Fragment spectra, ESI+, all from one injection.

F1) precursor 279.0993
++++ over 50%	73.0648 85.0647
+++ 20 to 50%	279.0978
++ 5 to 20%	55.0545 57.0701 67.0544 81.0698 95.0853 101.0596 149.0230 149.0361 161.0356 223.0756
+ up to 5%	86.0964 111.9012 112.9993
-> Formula candidates: C11H20O6P+, score 0.63. Top candidate: [M+H]+ of C11H19O6P. If C11H20O6P+: peaks explained: 161.0356 C6H10O3P+, 149.0361 C5H10O3P+, 149.0230 C8H5O3+, 101.0596 C5H9O2+, 95.0853 C7H11+, 85.0647 C5H9O+, 81.0698 C6H9+, 73.0648 C4H9O+, 67.0544 C5H7+, 57.0701 C4H9+, 55.0545 C4H7+. Observed at 12.1 min.

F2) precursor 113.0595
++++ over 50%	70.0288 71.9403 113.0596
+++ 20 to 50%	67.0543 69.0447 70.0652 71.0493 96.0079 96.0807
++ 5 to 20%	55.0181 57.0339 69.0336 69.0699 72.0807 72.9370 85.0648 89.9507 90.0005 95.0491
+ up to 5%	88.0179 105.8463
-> Mass differences fit C2H2O to 71.0493, CH2O2 to 67.0543. Low-mass fragments fit 95.0491 C6H7O+, 85.0648 C5H9O+, 71.0493 C4H7O+, 70.0288 C3H4NO+, 69.0699 C5H9+, 69.0447 C3H5N2+, 69.0336 C4H5O+, 67.0543 C5H7+, 57.0339 C3H5O+, 55.0181 C3H3O+. Observed at 12.7 min.

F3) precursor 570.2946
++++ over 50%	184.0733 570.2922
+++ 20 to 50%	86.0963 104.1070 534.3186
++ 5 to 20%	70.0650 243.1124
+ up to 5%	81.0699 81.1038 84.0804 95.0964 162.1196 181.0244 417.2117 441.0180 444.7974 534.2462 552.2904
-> Mass differences fit HCl to 534.3186. Low-mass fragments fit 104.1070 C5H14NO+, 86.0963 C5H12N+, 70.0650 C4H8N+. Possible markers: 104.1070 (choline). Observed at 12.7 min.

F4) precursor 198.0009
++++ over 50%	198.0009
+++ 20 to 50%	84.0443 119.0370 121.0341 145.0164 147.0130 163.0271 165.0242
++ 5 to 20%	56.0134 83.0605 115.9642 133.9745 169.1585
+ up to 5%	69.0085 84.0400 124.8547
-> Low-mass fragments fit 56.0134 C2H2NO+. Observed at 12.8 min.

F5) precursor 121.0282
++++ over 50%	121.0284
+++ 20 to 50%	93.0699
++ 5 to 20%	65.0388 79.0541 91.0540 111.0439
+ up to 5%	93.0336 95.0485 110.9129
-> The ion is C7H5O2+. Observed at 12.9 min.

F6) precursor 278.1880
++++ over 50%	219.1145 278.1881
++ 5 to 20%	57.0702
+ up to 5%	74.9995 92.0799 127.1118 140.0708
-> Mass differences fit C3H9N to 219.1145. Low-mass fragments fit 57.0702 C4H9+. Observed at 13.2 min.

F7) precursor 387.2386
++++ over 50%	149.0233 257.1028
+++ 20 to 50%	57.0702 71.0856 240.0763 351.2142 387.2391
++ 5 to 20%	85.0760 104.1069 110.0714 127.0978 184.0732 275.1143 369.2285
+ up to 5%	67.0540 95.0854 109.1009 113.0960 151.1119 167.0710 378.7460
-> Tentative composition C21H31N4O3+. Estimated probability 0.51. Observed at 13.4 min.
Annotated peaks: 387.2391: precursor | 369.2285: C21H29N4O2+ (H2O lost) | 275.1143: C13H15N4O3+ | 257.1028: C13H13N4O2+ | 167.0710: C9H11O3+ | 149.0233: C8H5O3+ | 127.0978: C5H11N4+ | 110.0714: C5H8N3+ | 104.1069: C5H14NO+ | 85.0760: C4H9N2+ | 71.0856: C5H11+ | 57.0702: C4H9+

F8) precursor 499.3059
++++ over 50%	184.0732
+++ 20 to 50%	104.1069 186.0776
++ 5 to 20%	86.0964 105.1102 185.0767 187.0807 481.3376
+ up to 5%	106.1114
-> Low-mass fragments fit 104.1069 C5H14NO+, 86.0964 C5H12N+. Possible markers: 104.1069 (choline). Observed at 13.4 min.

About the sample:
Source: Homo sapiens
Sample: method: LC-MS/MS positive, data-dependent MS2 setting IE1; material: serum (reference material SRM 971)
Project: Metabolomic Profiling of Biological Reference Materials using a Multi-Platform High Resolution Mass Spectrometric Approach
Tags: Metabolomics, Biofluid
